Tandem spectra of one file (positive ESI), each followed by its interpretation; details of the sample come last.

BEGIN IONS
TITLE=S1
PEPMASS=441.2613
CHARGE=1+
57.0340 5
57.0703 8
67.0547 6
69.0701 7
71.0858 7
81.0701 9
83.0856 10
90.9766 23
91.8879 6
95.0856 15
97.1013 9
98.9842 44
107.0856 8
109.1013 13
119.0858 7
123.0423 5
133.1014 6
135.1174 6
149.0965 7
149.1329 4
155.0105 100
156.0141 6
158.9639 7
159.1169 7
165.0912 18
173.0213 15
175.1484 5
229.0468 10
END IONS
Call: A weak lead: LPG O-14:1, C20H41O8P, [M+H]+. tR 5.2 min.
Peak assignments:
m/z 57.0340 C3H5O+
m/z 57.0703 C4H9+
m/z 67.0547 C5H7+
m/z 69.0701 C5H9+
m/z 71.0858 C5H11+
m/z 81.0701 C6H9+
m/z 83.0856 C6H11+
m/z 95.0856 C7H11+
m/z 97.1013 C7H13+
m/z 98.9842 H4O4P+
m/z 107.0856 C8H11+
m/z 109.1013 C8H13+
m/z 119.0858 C9H11+
m/z 133.1014 C10H13+
m/z 135.1174 C10H15+
m/z 149.0965 C10H13O+
m/z 149.1329 C11H17+
m/z 155.0105 C3H8O5P+
m/z 159.1169 C12H15+
m/z 165.0912 C10H13O2+
m/z 173.0213 C3H10O6P+
m/z 175.1484 C13H19+
m/z 229.0468 C6H14O7P+

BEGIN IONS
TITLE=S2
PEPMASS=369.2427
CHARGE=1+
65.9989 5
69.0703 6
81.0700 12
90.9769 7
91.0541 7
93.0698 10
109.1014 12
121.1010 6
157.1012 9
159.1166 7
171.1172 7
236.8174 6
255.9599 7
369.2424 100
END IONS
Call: Ion formula probably C24H33O3+. tR 5.2 min.
Peak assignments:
m/z 69.0703 C5H9+
m/z 81.0700 C6H9+
m/z 91.0541 C7H7+
m/z 93.0698 C7H9+
m/z 109.1014 C8H13+
m/z 121.1010 C9H13+
m/z 157.1012 C12H13+
m/z 159.1166 C12H15+
m/z 171.1172 C13H15+ (C11H18O3 lost)
m/z 369.2424 precursor
Chance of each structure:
C=CCC1CC(C)(C)C(C=CC(C)=CC=CC(C)=CC(=O)OC)=C(C)C1=O as [M+H]+, p=0.10
CC(C)=CCCC(C)=CCCC(C)=CCOC1=CCC2C=CC(=O)OC2=C1 as [M+H]+, p=0.07
CC(C)=CCCC(C)=CCCC(C)=CCC1=CCC(C2=CC(=O)OC2O)OC1 as [M+H-H2O]+, p=0.06
other, p=0.77

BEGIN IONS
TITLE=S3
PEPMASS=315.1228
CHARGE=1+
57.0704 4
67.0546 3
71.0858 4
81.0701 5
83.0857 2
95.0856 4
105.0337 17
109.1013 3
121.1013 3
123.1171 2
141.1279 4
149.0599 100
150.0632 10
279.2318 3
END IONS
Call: Likely Diethylene glycol dibenzoate, O=C(OCCOCCOC(=O)c1ccccc1)c1ccccc1 (C18H18O5, [M+H]+). tR 5.2 min.
Peak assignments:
m/z 81.0701 C6H9+
m/z 95.0856 C7H11+
m/z 105.0337 C7H5O+ benzoyl
m/z 149.0599 C9H9O2+ (C9H10O3 lost)
Chance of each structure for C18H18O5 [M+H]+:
Diethylene glycol dibenzoate, O=C(OCCOCCOC(=O)c1ccccc1)c1ccccc1, p=0.81
other, p=0.19
